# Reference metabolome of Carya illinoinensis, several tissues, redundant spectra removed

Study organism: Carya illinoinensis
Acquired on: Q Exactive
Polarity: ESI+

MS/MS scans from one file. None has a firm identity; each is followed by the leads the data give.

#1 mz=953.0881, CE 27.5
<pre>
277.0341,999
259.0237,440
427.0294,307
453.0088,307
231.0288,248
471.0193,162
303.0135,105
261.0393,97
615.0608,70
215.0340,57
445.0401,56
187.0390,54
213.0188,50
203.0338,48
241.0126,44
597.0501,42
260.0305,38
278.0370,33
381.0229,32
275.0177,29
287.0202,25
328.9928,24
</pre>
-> Tentatively O=C(O)c1cc(O)c(O)c(O)c1Oc1cc2c(c(O)c1O)-c1c(cc(O)c(O)c1O)C(=O)OCC1OC(O)C3OC(=O)c4cc(O)c(O)c(O)c4-c4c(cc(O)c(O)c4O)C(=O)OC3C1OC2=O or a related isomer (C41H28O27, [M+H]+). Class: Tannins. Estimated probability 0.52.
Peak assignments: 615.0608 C27H19O17+ | 597.0501 C27H17O16+ | 471.0193 C21H11O13+ | 445.0401 C20H13O12+ | 427.0294 C20H11O11+ | 277.0341 C13H9O7+ | 261.0393 C13H9O6+ | 259.0237 C13H7O6+ | 231.0288 C12H7O5+ | 215.0340 C12H7O4+ | 203.0338 C11H7O4+ | 187.0390 C11H7O3+

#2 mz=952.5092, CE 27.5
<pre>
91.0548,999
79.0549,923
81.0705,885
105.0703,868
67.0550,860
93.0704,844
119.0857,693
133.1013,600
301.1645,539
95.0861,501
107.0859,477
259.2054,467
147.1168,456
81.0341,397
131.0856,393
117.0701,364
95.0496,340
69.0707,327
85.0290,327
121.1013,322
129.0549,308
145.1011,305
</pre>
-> Fragments with one fitting formula: 147.1168 C11H15+, 145.1011 C11H13+, 133.1013 C10H13+, 131.0856 C10H11+, 129.0549 C6H9O3+, 121.1013 C9H13+, 119.0857 C9H11+, 117.0701 C9H9+, 107.0859 C8H11+, 105.0703 C8H9+, 95.0861 C7H11+, 95.0496 C6H7O+, 93.0704 C7H9+, 91.0548 C7H7+. Often a marker: 91.0548 (benzyl or tropylium); isomers are possible.

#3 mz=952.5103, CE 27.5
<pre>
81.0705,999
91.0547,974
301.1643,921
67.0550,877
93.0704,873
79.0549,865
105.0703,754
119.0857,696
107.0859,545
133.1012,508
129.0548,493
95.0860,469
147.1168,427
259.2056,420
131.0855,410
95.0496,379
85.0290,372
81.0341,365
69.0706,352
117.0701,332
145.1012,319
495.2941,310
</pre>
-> Fragments with one fitting formula: 147.1168 C11H15+, 145.1012 C11H13+, 133.1012 C10H13+, 131.0855 C10H11+, 129.0548 C6H9O3+, 119.0857 C9H11+, 117.0701 C9H9+, 107.0859 C8H11+, 105.0703 C8H9+, 95.0860 C7H11+, 95.0496 C6H7O+, 93.0704 C7H9+, 91.0547 C7H7+, 85.0290 C4H5O2+. Often a marker: 91.0547 (benzyl or tropylium); isomers are possible.

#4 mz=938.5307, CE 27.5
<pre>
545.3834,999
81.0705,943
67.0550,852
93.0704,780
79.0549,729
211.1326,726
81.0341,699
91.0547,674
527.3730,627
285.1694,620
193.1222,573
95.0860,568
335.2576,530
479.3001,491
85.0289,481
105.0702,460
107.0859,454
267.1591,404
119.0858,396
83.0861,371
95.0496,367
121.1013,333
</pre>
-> Fragments with one fitting formula: 121.1013 C9H13+, 119.0858 C9H11+, 107.0859 C8H11+, 105.0702 C8H9+, 95.0860 C7H11+, 95.0496 C6H7O+, 93.0704 C7H9+, 91.0547 C7H7+, 85.0289 C4H5O2+. Often a marker: 91.0547 (benzyl or tropylium); isomers are possible.

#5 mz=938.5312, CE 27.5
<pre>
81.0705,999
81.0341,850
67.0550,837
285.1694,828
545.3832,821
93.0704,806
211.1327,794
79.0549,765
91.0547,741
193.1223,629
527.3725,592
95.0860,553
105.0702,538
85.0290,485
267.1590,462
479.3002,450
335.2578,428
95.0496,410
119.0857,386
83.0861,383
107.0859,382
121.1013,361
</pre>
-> Fragments with one fitting formula: 121.1013 C9H13+, 119.0857 C9H11+, 107.0859 C8H11+, 105.0702 C8H9+, 95.0860 C7H11+, 95.0496 C6H7O+, 93.0704 C7H9+, 91.0547 C7H7+. Often a marker: 91.0547 (benzyl or tropylium); isomers are possible.

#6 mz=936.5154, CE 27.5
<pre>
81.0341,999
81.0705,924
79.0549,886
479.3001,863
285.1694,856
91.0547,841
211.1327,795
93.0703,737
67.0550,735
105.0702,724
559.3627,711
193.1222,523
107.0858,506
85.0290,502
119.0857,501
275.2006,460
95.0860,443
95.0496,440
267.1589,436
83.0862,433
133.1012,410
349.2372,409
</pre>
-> Best ion formula, uncertain: C45H78NO19+. Estimated probability 0.63.
Peak assignments: 559.3627 C33H51O7+ | 479.3001 C27H43O7+ | 349.2372 C21H33O4+ | 285.1694 C15H25O5+ | 275.2006 C18H27O2+ | 267.1589 C15H23O4+ | 211.1327 C12H19O3+ | 193.1222 C12H17O2+ | 133.1012 C10H13+ | 119.0857 C9H11+ | 107.0858 C8H11+ | 105.0702 C8H9+ | 95.0860 C7H11+ | 95.0496 C6H7O+ | 93.0703 C7H9+ | 91.0547 C7H7+ | 85.0290 C4H5O2+ | 83.0862 C6H11+ | 81.0705 C6H9+ | 81.0341 C5H5O+ | 79.0549 C6H7+ | 67.0550 C5H7+

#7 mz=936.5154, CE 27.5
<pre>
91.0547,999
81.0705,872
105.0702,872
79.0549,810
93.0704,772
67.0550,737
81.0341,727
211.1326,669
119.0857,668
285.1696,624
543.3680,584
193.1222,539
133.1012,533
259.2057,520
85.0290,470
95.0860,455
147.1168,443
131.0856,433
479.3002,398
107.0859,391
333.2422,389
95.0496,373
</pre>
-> Best ion formula, uncertain: C45H78NO19+. Estimated probability 0.63.
Peak assignments: 543.3680 C33H51O6+ | 479.3002 C27H43O7+ | 333.2422 C21H33O3+ | 285.1696 C15H25O5+ | 259.2057 C18H27O+ | 211.1326 C12H19O3+ | 193.1222 C12H17O2+ | 147.1168 C11H15+ | 133.1012 C10H13+ | 131.0856 C10H11+ | 119.0857 C9H11+ | 107.0859 C8H11+ | 105.0702 C8H9+ | 95.0860 C7H11+ | 95.0496 C6H7O+ | 93.0704 C7H9+ | 91.0547 C7H7+ | 85.0290 C4H5O2+ | 81.0705 C6H9+ | 81.0341 C5H5O+ | 79.0549 C6H7+ | 67.0550 C5H7+

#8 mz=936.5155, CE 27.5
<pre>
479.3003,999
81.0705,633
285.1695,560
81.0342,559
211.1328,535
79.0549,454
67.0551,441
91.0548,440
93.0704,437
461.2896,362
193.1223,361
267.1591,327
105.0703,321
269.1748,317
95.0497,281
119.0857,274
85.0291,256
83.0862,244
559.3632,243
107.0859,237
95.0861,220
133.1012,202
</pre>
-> Best ion formula, uncertain: C45H78NO19+. Estimated probability 0.63.
Peak assignments: 559.3632 C33H51O7+ | 479.3003 C27H43O7+ | 461.2896 C27H41O6+ | 285.1695 C15H25O5+ | 269.1748 C15H25O4+ | 267.1591 C15H23O4+ | 211.1328 C12H19O3+ | 193.1223 C12H17O2+ | 133.1012 C10H13+ | 119.0857 C9H11+ | 107.0859 C8H11+ | 105.0703 C8H9+ | 95.0861 C7H11+ | 95.0497 C6H7O+ | 93.0704 C7H9+ | 91.0548 C7H7+ | 85.0291 C4H5O2+ | 83.0862 C6H11+ | 81.0705 C6H9+ | 81.0342 C5H5O+ | 79.0549 C6H7+ | 67.0551 C5H7+
